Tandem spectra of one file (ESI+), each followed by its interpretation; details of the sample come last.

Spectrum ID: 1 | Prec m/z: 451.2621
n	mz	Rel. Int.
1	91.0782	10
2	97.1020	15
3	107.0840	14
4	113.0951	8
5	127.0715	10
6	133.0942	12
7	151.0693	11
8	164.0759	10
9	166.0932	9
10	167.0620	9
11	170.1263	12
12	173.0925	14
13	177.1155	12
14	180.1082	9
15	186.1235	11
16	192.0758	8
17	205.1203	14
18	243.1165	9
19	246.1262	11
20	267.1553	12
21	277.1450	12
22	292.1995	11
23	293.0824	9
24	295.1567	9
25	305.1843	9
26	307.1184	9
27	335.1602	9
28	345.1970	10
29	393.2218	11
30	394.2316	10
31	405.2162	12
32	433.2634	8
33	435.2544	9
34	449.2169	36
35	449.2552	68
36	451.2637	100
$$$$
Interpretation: Fragments with one fitting formula: 97.1020 C7H13+. Eluted at 3.9 min.

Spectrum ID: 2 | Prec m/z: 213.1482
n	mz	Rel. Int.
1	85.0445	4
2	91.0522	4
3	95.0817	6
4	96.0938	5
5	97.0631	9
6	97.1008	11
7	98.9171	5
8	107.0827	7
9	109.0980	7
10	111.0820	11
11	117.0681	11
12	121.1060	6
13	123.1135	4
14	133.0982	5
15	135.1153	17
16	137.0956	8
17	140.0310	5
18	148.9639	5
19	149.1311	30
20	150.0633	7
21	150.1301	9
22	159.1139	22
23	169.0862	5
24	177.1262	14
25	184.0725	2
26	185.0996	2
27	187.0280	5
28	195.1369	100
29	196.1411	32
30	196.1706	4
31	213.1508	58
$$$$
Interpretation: Losses from the precursor: H2O to 195.1369, 2 H2O to 177.1262. Fragments with one fitting formula: 97.1008 C7H13+. Eluted at 4.2 min.

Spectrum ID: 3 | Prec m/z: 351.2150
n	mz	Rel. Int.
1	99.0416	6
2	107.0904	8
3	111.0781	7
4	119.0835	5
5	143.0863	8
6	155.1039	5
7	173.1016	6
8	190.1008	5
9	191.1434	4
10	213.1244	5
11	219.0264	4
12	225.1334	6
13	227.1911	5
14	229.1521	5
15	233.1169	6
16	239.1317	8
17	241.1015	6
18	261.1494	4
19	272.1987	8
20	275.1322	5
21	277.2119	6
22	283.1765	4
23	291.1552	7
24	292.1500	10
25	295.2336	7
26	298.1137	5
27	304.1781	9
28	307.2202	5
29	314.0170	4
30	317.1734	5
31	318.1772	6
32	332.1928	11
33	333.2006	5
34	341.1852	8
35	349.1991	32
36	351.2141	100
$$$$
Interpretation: Composition C20H31O5+; not identified further. A better scan would help confirm this. Eluted at 4.0 min.

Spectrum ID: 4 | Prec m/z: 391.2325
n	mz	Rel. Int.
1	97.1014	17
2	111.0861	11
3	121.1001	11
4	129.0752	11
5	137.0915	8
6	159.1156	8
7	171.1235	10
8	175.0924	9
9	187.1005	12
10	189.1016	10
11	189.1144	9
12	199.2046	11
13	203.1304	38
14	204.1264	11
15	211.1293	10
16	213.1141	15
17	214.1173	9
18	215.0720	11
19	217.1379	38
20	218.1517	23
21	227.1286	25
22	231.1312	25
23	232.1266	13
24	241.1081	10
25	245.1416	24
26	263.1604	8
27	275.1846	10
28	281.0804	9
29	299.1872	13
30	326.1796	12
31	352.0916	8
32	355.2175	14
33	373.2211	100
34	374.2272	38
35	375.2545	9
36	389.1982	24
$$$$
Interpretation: Composition C19H35O8+; not identified further. A better scan would help confirm this. Eluted at 3.9 min.

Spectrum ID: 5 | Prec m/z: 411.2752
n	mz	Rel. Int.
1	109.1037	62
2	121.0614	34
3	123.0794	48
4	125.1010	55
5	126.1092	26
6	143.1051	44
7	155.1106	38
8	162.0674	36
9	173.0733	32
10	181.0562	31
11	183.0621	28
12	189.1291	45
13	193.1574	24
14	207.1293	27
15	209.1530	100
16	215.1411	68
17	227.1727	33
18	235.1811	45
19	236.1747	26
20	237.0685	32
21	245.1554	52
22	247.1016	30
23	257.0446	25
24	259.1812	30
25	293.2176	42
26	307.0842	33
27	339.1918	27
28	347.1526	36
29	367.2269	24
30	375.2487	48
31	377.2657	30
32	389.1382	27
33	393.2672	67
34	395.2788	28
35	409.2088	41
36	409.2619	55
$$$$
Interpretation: Tentative composition C23H39O6+. A better scan would help confirm this. Some main peaks are unassigned, so the spectrum may be mixed. Eluted at 4.1 min.

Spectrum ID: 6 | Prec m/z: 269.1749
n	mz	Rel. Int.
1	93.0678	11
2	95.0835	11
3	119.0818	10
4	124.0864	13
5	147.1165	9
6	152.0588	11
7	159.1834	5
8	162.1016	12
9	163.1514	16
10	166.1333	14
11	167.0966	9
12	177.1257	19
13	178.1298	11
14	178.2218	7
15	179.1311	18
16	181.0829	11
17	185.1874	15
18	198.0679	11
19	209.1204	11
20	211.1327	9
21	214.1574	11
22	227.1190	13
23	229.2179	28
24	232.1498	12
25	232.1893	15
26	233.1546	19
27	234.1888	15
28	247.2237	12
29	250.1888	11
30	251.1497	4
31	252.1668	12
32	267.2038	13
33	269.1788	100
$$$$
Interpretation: Losses from the precursor: 2 H2O to 233.1546. Fragments with one fitting formula: 147.1165 C11H15+. Eluted at 4.0 min.

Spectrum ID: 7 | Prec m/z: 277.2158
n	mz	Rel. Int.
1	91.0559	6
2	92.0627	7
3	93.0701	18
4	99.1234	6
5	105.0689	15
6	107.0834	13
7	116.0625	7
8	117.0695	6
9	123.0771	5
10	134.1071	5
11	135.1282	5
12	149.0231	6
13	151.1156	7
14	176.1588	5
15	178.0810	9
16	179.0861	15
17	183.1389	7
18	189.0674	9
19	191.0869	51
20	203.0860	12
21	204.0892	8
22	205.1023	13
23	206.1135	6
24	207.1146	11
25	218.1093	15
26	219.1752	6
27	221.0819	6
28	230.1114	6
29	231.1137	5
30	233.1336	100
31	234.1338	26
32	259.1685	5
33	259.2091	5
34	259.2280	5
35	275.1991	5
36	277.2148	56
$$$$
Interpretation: Tentative composition C18H29O2+. Some main peaks are unassigned, so the spectrum may be mixed. Eluted at 4.2 min.

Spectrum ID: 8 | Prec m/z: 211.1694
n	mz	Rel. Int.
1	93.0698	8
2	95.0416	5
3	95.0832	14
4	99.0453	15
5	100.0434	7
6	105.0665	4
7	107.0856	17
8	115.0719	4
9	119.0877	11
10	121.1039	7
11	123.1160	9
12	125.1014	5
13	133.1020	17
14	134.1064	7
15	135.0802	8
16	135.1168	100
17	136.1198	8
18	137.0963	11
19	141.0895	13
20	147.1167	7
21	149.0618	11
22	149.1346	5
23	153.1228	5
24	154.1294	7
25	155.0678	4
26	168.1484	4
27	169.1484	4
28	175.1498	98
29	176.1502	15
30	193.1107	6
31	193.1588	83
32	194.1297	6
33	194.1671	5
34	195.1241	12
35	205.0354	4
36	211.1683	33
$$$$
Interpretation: Likely formula C13H22O2 ([M+H]+, ion C13H23O2+). Confidence 0.89. Eluted at 3.9 min.
Fragment ions: 93.0698 C7H9+ loss of C6H14O2; 107.0856 C8H11+ loss of C5H12O2; 123.1160 C9H15+ loss of C4H8O2; 133.1020 C10H13+ loss of C3H10O2; 135.1168 C10H15+ loss of C3H8O2; 137.0963 C9H13O+ loss of C4H10O; 141.0895 C8H13O2+ loss of C5H10; 147.1167 C11H15+ loss of C2H8O2; 193.1588 C13H21O+ loss of H2O; 211.1683 precursor

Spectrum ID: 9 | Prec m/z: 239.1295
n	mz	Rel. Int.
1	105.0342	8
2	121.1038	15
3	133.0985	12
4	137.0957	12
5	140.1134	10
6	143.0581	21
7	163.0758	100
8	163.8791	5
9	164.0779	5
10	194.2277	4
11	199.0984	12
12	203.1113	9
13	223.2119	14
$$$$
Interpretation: Likely formula C13H18O4 ([M+H]+, ion C13H19O4+). Class: Benzene and substituted derivatives. A better scan would help confirm this. Confidence 0.89. Eluted at 4.0 min.
Fragment ions: 105.0342 C7H5O+ loss of C6H14O3; 137.0957 C9H13O+ loss of C4H6O3; 163.0758 C10H11O2+ loss of C3H8O2
Chance of each structure for C13H18O4 [M+H]+: 1-(2-hydroxypropoxy)propan-2-yl benzoate, CC(O)COCC(C)OC(=O)c1ccccc1 29%; 3-(3-hydroxypropoxy)propyl benzoate, O=C(OCCCOCCCO)c1ccccc1 10%; 2-(2-hydroxypropoxy)propyl benzoate, CC(O)COC(C)COC(=O)c1ccccc1 5%; 1-(1-hydroxypropan-2-yloxy)propan-2-yl benzoate, CC(CO)OCC(C)OC(=O)c1ccccc1 5%; 2-(1-hydroxypropan-2-yloxy)propyl benzoate, CC(CO)OC(C)COC(=O)c1ccccc1 3%; other 48%

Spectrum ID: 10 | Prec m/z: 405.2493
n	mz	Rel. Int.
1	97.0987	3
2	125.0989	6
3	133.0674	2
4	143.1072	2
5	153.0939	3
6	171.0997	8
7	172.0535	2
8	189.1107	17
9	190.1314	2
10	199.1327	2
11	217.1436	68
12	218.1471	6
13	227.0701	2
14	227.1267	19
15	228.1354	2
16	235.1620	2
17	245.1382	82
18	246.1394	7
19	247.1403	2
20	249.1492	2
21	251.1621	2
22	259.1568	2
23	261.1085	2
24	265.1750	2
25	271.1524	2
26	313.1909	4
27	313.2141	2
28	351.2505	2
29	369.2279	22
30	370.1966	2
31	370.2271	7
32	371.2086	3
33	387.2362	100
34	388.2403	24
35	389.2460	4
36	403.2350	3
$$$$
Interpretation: Tentative composition C20H37O8+. Eluted at 4.1 min.
Fragment ions: 189.1107 C9H17O4+; 217.1436 C11H21O4+ loss of C9H16O4; 227.1267 C12H19O4+ loss of C8H18O4; 245.1382 C12H21O5+ loss of C8H16O3; 369.2279 C20H33O6+ loss of 2 H2O; 387.2362 C20H35O7+ loss of H2O

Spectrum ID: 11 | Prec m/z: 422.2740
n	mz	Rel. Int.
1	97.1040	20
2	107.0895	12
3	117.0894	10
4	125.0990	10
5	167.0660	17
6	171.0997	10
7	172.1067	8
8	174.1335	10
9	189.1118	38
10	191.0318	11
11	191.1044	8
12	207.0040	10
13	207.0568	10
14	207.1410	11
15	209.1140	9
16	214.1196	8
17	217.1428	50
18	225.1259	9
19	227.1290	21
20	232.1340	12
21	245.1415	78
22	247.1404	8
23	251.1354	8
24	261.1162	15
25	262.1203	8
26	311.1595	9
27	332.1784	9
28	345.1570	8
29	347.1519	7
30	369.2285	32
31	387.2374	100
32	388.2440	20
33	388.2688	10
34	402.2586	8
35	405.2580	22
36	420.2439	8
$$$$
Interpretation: Tentative composition C20H40NO8+. Confidence 0.58. Eluted at 4.1 min.
Fragment ions: 189.1118 C9H17O4+; 217.1428 C11H21O4+; 225.1259 C16H17O+ loss of C4H23NO7; 227.1290 C12H19O4+ loss of C8H21NO4; 232.1340 C14H18NO2+ loss of C6H22O6; 369.2285 C20H33O6+ loss of 2 H2O + NH3; 387.2374 C20H35O7+ loss of H2O + NH3

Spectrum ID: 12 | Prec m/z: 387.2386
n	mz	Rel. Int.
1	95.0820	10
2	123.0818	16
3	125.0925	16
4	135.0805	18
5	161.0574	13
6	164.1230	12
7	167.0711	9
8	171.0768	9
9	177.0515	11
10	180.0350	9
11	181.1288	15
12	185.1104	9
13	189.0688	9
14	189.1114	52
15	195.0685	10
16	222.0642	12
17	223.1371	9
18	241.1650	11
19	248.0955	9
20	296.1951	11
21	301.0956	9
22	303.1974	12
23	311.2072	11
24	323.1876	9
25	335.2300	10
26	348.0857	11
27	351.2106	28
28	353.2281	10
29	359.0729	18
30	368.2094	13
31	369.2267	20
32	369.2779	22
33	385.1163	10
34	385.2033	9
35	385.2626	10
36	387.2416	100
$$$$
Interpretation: Losses from the precursor: H2O to 369.2267. Eluted at 4.1 min.

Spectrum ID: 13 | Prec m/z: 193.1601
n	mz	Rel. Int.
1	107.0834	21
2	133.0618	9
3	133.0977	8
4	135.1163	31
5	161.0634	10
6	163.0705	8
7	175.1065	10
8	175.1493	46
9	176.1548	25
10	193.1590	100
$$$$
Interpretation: Likely formula C13H20O ([M+H]+, ion C13H21O+). A better scan would help confirm this. Confidence 0.70. Eluted at 3.9 min.
Fragment ions: 135.1163 C10H15+ loss of C3H6O; 175.1493 C13H19+ loss of H2O; 193.1590 precursor
Chance of each structure for C13H20O [M+H]+: Ionone, CC(=O)C=CC1C(C)=CCCC1(C)C 8%; 1-(3-methyl-6-prop-1-en-2-ylcyclohex-2-en-1-yl)propan-2-one, C=C(C)C1CCC(C)=CC1CC(C)=O 4%; pseudoionone, CC(=O)C=CC=C(C)CCC=C(C)C 3%; other 85%

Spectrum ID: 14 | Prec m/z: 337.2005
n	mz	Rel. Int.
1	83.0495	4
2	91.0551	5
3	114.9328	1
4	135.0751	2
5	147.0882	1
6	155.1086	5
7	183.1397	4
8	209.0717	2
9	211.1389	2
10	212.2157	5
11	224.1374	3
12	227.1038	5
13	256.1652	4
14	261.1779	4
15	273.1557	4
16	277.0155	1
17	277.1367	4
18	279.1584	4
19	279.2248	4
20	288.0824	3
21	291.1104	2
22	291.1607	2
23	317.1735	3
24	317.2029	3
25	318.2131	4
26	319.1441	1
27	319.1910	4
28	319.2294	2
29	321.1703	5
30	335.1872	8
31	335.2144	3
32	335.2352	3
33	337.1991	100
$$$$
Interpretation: Losses from the precursor: H2O to 319.1910, C2H6O to 291.1607. Fragments with one fitting formula: 91.0551 C7H7+. Eluted at 4.0 min.

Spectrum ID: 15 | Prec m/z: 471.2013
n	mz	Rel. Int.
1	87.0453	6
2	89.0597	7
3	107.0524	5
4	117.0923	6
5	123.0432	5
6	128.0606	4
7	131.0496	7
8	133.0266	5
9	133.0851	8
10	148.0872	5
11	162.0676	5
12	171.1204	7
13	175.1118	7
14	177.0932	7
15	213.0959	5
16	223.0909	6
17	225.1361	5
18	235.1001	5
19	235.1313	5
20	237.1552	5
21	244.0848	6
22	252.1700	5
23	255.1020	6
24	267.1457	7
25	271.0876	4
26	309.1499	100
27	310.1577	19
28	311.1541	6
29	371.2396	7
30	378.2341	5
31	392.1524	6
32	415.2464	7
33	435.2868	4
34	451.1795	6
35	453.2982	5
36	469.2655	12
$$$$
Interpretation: Tentative composition C26H31O8+. Confidence 0.81. Eluted at 3.9 min.
Fragment ions: 89.0597 C4H9O2+; 123.0432 C7H7O2+; 131.0496 C9H7O+; 133.0851 C6H13O3+; 175.1118 C12H15O+; 213.0959 C7H17O7+; 235.1313 C14H19O3+; 255.1020 C16H15O3+; 309.1499 C20H21O3+ loss of C6H10O5

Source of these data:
Organism: Homo sapiens
MS platform: maXis
Preparation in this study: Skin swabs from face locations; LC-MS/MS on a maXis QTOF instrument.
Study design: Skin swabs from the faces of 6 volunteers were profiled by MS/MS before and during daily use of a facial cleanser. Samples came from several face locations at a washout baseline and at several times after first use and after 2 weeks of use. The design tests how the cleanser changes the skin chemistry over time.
Material: facial skin swab
Treatment: Colgate facial cleanser
Time: day 14, 24 hours after use
Dataset: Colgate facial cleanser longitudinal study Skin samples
